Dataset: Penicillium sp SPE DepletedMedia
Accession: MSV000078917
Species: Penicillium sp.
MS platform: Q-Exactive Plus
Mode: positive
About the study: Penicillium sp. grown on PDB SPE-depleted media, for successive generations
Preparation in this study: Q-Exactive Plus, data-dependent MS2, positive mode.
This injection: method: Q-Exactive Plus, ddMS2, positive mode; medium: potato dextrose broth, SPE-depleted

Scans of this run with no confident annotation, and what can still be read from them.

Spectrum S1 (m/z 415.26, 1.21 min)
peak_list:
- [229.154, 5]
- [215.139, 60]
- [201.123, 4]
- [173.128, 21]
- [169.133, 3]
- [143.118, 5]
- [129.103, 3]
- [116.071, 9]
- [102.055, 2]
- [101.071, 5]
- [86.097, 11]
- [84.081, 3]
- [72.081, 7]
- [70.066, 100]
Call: Fragments with one fitting formula: 116.071 C5H10NO2+, 86.097 C5H12N+, 72.081 C4H10N+, 70.066 C4H8N+. Commonly read as 70.066 (proline immonium), though other structures fit.

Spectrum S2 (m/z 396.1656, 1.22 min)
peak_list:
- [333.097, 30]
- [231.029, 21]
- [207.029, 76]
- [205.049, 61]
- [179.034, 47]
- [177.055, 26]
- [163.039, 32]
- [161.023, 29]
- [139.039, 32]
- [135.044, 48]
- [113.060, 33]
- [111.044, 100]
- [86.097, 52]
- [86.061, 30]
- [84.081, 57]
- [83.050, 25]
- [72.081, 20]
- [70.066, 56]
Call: Fragments with one fitting formula: 113.060 C6H9O2+, 111.044 C6H7O2+, 86.097 C5H12N+, 86.061 C4H8NO+, 84.081 C5H10N+, 83.050 C5H7O+, 72.081 C4H10N+, 70.066 C4H8N+. Commonly read as 86.097 (leucine or isoleucine immonium), 84.081 (lysine or pipecolate immonium), 70.066 (proline immonium), though other structures fit.

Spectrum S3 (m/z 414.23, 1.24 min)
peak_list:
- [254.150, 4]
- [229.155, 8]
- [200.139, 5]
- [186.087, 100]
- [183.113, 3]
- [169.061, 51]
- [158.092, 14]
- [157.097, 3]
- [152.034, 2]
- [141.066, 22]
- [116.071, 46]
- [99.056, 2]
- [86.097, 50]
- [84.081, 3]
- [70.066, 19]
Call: Fragments with one fitting formula: 116.071 C5H10NO2+, 86.097 C5H12N+, 70.066 C4H8N+. Commonly read as 86.097 (leucine or isoleucine immonium), 70.066 (proline immonium), though other structures fit.

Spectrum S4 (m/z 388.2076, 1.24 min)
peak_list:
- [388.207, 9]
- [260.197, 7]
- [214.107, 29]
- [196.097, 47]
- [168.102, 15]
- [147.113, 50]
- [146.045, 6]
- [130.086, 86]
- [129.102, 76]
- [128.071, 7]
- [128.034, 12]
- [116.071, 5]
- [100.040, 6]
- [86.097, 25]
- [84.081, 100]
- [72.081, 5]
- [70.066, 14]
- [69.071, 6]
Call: Fragments with one fitting formula: 130.086 C6H12NO2+, 129.102 C6H13N2O+, 128.071 C6H10NO2+, 128.034 C5H6NO3+, 100.040 C4H6NO2+, 86.097 C5H12N+, 84.081 C5H10N+, 70.066 C4H8N+, 69.071 C5H9+. Commonly read as 86.097 (leucine or isoleucine immonium), 84.081 (lysine or pipecolate immonium), though other structures fit.

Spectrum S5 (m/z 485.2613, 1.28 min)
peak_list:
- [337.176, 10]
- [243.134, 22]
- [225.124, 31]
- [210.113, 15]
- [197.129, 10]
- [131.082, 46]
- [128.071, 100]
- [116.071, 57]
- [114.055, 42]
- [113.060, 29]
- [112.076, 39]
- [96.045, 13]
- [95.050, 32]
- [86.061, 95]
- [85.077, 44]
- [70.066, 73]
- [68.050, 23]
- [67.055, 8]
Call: Fragments with one fitting formula: 131.082 C5H11N2O2+, 128.071 C6H10NO2+, 116.071 C5H10NO2+, 114.055 C5H8NO2+, 113.060 C6H9O2+, 112.076 C6H10NO+, 96.045 C5H6NO+, 95.050 C6H7O+, 86.061 C4H8NO+, 85.077 C4H9N2+.

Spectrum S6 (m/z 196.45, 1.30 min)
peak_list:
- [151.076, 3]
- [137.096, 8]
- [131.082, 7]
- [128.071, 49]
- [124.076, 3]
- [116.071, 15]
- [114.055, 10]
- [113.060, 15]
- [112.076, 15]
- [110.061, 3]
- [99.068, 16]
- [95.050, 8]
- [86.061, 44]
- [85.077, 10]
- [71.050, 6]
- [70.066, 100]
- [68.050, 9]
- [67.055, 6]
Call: Not annotated.

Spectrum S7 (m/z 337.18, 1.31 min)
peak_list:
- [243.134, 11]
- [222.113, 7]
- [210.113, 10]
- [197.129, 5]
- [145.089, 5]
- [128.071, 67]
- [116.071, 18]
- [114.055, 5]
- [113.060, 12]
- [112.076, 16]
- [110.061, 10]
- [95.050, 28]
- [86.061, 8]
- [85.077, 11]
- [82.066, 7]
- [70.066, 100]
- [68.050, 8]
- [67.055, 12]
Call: Fragments with one fitting formula: 128.071 C6H10NO2+, 116.071 C5H10NO2+, 114.055 C5H8NO2+, 113.060 C6H9O2+, 112.076 C6H10NO+, 110.061 C6H8NO+, 95.050 C6H7O+, 86.061 C4H8NO+, 85.077 C4H9N2+, 82.066 C5H8N+.

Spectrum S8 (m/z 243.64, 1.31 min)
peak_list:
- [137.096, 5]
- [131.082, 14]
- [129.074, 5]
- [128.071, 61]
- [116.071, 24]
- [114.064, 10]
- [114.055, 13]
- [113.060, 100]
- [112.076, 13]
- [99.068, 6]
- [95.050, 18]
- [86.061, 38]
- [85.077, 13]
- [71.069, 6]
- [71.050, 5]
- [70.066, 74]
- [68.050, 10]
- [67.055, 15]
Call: Not annotated.
